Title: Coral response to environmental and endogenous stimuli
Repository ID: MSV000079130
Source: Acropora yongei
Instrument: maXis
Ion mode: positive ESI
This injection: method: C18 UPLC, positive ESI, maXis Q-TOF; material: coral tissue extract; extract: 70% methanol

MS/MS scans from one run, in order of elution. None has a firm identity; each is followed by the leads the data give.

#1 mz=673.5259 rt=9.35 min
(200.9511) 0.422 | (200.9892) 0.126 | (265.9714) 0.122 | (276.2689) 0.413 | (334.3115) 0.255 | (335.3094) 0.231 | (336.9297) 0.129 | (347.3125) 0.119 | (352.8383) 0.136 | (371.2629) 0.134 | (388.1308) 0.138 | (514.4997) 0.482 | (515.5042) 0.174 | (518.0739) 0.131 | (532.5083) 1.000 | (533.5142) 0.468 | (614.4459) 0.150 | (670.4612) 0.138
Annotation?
Tentatively the lipid PE-Cer 35:2;O2 (C37H73N2O6P, [M+H]+).
Peaks: 532.5083 C35H66NO2+; 514.4997 C35H64NO+; 371.2629 C16H40N2O5P+; 334.3115 C22H40NO+; 276.2689 C19H34N+

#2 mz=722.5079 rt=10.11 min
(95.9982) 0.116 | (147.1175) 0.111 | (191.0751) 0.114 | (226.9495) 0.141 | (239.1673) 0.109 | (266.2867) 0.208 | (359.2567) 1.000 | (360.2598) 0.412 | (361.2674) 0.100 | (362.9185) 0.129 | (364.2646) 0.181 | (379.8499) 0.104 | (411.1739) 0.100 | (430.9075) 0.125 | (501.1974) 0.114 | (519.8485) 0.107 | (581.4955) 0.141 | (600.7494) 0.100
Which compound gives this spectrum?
Probably PE O-36:6, C41H72NO7P, as [M+H]+.
Peaks: 581.4955 C39H65O3+; 359.2567 C23H35O3+; 266.2867 C18H36N+; 147.1175 C11H15+

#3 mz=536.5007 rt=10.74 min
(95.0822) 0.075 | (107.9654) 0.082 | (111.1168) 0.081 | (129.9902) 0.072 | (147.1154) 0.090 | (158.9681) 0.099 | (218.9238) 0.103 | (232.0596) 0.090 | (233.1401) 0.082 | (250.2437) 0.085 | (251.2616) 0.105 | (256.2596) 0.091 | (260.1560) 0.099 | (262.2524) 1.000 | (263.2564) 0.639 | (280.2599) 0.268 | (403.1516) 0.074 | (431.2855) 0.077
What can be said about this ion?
Probably Cer 34:2;O2, C34H65NO3, as [M+H]+.
Peaks: 262.2524 C18H32N+; 147.1154 C11H15+; 111.1168 C8H15+

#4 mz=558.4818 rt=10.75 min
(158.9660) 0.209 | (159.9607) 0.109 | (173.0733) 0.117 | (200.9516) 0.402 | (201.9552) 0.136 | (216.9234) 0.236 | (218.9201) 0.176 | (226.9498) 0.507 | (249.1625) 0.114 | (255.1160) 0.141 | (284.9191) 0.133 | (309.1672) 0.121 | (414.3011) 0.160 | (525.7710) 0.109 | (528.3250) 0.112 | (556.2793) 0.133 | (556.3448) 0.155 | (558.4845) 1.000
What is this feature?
Best ion formula, uncertain: C34H65NNaO3+. This ion alone may not settle the call. Some main peaks are unassigned, so the spectrum may be mixed.
